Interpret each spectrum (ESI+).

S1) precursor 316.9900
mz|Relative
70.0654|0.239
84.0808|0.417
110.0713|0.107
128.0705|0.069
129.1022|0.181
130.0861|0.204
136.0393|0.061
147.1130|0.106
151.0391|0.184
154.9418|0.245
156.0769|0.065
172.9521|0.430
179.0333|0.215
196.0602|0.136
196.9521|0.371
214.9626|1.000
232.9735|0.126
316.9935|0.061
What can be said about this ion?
Low-mass fragments fit 110.0713 C5H8N3+, 84.0808 C5H10N+, 70.0654 C4H8N+. Retention 0.3 min.

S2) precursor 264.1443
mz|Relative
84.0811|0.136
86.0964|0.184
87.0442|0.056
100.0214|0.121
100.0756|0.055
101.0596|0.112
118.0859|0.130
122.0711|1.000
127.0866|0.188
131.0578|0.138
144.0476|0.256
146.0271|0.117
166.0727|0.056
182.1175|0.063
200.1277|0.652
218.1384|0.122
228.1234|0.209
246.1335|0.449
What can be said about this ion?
Ion C11H22NO6+, likely [M+H]+ of C11H21NO6; structure open. Class: Carboxylic acids and derivatives. Estimated probability 0.91. Retention 0.4 min.
Candidates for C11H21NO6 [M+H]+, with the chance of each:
CC(C)CC(NCC(=O)C(O)C(O)CO)C(=O)O (13%)
not listed (87%)
Peak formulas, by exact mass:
84.0811 C5H10N+
86.0964 C5H12N+
87.0442 C4H7O2+
100.0756 C5H10NO+
101.0596 C5H9O2+
118.0859 C5H12NO2+
182.1175 C10H16NO2+ (CH6O4 lost)
200.1277 C10H18NO3+ (CH2O2 + H2O lost)
218.1384 C10H20NO4+ (CH2O2 lost)
228.1234 C11H18NO4+ (2 H2O lost)
246.1335 C11H20NO5+ (H2O lost)

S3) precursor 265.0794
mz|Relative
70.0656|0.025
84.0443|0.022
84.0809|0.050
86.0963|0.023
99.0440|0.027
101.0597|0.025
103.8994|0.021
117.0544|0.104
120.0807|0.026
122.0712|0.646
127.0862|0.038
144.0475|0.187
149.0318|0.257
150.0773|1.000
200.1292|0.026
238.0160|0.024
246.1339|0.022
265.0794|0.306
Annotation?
Ion formula C10H14N2NaO5+; adduct and structure open. Retention 0.5 min.

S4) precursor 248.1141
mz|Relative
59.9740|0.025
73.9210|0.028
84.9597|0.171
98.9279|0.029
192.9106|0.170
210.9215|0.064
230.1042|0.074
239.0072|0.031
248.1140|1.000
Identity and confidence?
Ion formula probably C11H14N5O2+. This scan alone may not settle the call. Retention 0.8 min.

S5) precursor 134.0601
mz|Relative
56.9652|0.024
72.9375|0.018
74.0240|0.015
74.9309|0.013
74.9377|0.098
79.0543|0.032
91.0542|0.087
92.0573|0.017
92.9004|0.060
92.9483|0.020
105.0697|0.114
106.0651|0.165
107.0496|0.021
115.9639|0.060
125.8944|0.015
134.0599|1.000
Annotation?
Ion formula probably C8H8NO+. Retention 2.4 min.

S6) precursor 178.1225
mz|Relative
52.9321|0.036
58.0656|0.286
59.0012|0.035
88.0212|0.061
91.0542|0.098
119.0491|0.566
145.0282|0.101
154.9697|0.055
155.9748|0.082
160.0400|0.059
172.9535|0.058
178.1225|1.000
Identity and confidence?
Ion formula C11H16NO+; adduct and structure open. This scan alone may not settle the call. Estimated probability 0.98. Retention 2.5 min.
Candidates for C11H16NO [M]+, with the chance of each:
trimethyl(phenacyl)azanium, C[N+](C)(C)CC(=O)c1ccccc1 (20%)
(3-formylphenyl)methyl-trimethylazanium, C[N+](C)(C)Cc1cccc(C=O)c1 (16%)
(2-formylphenyl)methyl-trimethylazanium, C[N+](C)(C)Cc1ccccc1C=O (15%)
(4-formylphenyl)methyl-trimethylazanium, C[N+](C)(C)Cc1ccc(C=O)cc1 (3%)
not listed (46%)
Peak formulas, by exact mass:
58.0656 C3H8N+
91.0542 C7H7+ (C4H9NO lost)
119.0491 C8H7O+ (C3H9N lost)
178.1225 C11H16NO+ (precursor)

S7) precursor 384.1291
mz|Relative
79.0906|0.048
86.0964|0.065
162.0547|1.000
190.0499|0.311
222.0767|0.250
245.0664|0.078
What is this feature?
Ion C17H22NO9+, likely [M+H]+ of C17H21NO9; structure open. Estimated probability 0.78. Retention 2.5 min.
Peak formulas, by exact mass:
86.0964 C5H12N+
162.0547 C9H8NO2+
190.0499 C10H8NO3+
222.0767 C11H12NO4+
245.0664 C10H13O7+

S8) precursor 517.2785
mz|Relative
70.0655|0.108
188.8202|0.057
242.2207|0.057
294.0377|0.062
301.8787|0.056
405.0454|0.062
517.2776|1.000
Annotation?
Ion formula C28H38N4NaO4+; adduct and structure open. This ion alone may not settle the call. Retention 2.5 min.

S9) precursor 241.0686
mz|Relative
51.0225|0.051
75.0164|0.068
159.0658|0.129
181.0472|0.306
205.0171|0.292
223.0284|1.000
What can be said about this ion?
Ion formula probably C9H14NaO6+. Some main peaks are unassigned, so the spectrum may be mixed. Retention 2.6 min.

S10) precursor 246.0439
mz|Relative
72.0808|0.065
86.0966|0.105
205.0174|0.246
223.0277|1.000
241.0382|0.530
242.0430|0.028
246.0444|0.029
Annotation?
Low-mass fragments fit 72.0808 C4H10N+. Retention 2.7 min.

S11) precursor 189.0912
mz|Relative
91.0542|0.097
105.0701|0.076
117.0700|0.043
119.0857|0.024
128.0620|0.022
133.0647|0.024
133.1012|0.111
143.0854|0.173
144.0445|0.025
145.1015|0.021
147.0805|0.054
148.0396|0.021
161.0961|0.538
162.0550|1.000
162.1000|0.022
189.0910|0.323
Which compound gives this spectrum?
Ion formula C12H13O2+; adduct and structure open. Retention 2.7 min.

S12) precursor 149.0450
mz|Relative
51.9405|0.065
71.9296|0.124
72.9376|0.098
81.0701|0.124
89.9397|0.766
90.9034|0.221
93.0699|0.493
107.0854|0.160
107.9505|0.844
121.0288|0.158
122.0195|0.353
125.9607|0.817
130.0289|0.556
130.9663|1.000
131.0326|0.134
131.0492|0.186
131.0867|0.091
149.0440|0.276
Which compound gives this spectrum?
Unassigned. Retention 2.9 min.

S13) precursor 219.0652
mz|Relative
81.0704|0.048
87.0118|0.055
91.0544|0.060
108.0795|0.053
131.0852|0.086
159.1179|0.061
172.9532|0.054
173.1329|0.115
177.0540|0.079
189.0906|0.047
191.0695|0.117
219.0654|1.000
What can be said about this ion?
Ion formula probably C12H11O4+. Retention 3.5 min.

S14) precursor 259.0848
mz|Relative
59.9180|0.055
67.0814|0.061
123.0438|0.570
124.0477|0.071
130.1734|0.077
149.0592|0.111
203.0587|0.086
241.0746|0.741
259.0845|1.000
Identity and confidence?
Losses from the precursor: H2O to 241.0746. Low-mass fragments fit 123.0438 C7H7O2+. Retention 3.7 min.

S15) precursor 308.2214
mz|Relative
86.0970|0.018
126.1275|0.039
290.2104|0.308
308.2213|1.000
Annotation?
Ion C18H30NO3+, likely [M+H]+ of C18H29NO3; structure open. Estimated probability 0.90. Retention 4.0 min.
Candidates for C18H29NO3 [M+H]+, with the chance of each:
O=C(O)CC1(CN2CC3(CCCCC3)CC2=O)CCCCC1 (20%)
not listed (80%)
Peak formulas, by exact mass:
86.0970 C5H12N+
126.1275 C8H16N+
290.2104 C18H28NO2+ (H2O lost)
308.2213 C18H30NO3+ (precursor)

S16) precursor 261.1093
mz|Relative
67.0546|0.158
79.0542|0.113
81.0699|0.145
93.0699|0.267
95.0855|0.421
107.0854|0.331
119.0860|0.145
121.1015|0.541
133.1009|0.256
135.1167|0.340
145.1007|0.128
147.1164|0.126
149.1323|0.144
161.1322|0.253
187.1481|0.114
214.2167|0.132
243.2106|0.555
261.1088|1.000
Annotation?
Ion C13H18NaO4+, likely [M+Na]+ of C13H18O4; structure open. Estimated probability 0.73. Retention 4.4 min.
Peak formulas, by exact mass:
67.0546 C5H7+
79.0542 C6H7+
81.0699 C6H9+
93.0699 C7H9+
95.0855 C7H11+
107.0854 C8H11+
119.0860 C9H11+
121.1015 C9H13+
133.1009 C10H13+
135.1167 C10H15+
145.1007 C11H13+
147.1164 C11H15+
149.1323 C11H17+
261.1088 C13H18NaO4+ (precursor)

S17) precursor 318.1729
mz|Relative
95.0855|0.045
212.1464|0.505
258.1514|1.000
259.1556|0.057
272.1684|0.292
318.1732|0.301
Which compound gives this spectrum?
Ion C15H28NO4S+, likely [M+H]+ of C15H27NO4S; structure open. Class: Carboxylic acids and derivatives. Estimated probability 0.82. Retention 4.6 min.
Peak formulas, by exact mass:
95.0855 C7H11+
212.1464 C12H22NS+
258.1514 C13H24NO2S+ (C2H4O2 lost)
272.1684 C14H26NO2S+ (CH2O2 lost)
318.1732 C15H28NO4S+ (precursor)

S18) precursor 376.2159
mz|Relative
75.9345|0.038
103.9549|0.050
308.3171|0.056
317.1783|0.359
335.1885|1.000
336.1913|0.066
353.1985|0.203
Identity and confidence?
No confident match or formula. Retention 4.8 min.

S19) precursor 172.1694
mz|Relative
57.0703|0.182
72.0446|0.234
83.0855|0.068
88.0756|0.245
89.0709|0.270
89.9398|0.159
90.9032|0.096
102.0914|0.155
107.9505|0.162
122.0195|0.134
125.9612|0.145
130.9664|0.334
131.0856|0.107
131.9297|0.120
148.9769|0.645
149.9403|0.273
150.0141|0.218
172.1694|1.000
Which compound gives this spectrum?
Ion formula probably C10H22NO+. Some main peaks are unassigned, so the spectrum may be mixed. Retention 5.1 min.

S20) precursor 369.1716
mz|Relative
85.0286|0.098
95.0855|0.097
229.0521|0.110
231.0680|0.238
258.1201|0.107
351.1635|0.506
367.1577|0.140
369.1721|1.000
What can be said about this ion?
Likely iron adduct ion: FeC18H33O4+. Estimated probability 0.64. Retention 5.4 min.

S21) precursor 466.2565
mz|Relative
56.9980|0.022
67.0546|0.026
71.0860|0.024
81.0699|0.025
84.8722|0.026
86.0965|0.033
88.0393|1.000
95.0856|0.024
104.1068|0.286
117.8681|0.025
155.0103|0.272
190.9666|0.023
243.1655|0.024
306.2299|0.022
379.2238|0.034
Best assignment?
Ion formula probably C21H41NO8P+. This ion alone may not settle the call. Estimated probability 0.69. Retention 5.7 min.
Peak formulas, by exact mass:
88.0393 C3H6NO2+
104.1068 C5H14NO+
155.0103 C3H8O5P+

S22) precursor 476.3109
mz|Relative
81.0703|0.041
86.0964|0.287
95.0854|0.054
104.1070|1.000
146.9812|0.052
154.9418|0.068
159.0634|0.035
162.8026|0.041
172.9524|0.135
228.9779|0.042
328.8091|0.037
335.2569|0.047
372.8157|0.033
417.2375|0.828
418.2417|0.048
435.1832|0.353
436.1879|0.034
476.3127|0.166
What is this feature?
Probably LPC O-14:0, C22H48NO6P, as [M+Na]+. Estimated probability 0.80. Retention 5.8 min.
Peak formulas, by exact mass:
81.0703 C6H9+
86.0964 C5H12N+
95.0854 C7H11+
104.1070 C5H14NO+
146.9812 C2H5NaO4P+
417.2375 C19H39NaO6P+ (C3H9N lost)
476.3127 C22H48NNaO6P+ (precursor)

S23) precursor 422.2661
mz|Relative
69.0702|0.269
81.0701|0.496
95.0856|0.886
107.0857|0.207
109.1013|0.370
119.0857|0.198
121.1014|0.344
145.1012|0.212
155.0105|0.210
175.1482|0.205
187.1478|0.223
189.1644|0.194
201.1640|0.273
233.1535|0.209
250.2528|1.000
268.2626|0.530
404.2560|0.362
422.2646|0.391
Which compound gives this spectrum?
Ion formula probably C20H41NO6P+. Estimated probability 0.69. Retention 5.8 min.
Peak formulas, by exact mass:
69.0702 C5H9+
81.0701 C6H9+
95.0856 C7H11+
107.0857 C8H11+
109.1013 C8H13+
119.0857 C9H11+
121.1014 C9H13+
145.1012 C11H13+
155.0105 C3H8O5P+
175.1482 C13H19+
187.1478 C14H19+
189.1644 C14H21+
201.1640 C15H21+
250.2528 C17H32N+
268.2626 C17H34NO+
404.2560 C20H39NO5P+ (H2O lost)
422.2646 C20H41NO6P+ (precursor)

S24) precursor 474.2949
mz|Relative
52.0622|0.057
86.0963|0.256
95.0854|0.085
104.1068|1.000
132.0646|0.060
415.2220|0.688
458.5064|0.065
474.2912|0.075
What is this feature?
Tentatively the lipid LPC O-14:1 (C22H46NO6P, [M+Na]+). Estimated probability 0.64. Retention 5.8 min.
Peak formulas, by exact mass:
86.0963 C5H12N+
95.0854 C7H11+
104.1068 C5H14NO+
132.0646 C5H10NO3+
415.2220 C19H37NaO6P+ (C3H9N lost)
474.2912 C22H46NNaO6P+ (precursor)

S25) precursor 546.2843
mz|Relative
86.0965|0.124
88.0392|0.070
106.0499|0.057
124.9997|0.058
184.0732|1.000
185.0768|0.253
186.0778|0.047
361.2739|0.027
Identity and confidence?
Low-mass fragments fit 106.0499 C3H8NO3+, 88.0392 C3H6NO2+, 86.0965 C5H12N+. Retention 6.0 min.

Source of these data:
Source: Mus musculus
Mass spectrometer: Q Exactive
Study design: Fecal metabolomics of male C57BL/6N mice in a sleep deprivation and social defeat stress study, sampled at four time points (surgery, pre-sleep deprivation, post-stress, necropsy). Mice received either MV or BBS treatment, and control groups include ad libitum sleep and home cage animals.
Latitude and longitude as deposited: 42.06 N, 87.67 W
Material: stool
Method: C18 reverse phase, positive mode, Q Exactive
Strain: C57BL/6N
Treatment: BBS (control)
Sleep: sleep deprivation
Extract: methanol-water (1:1)
Time: necropsy
Title: ONR Primary - Stool
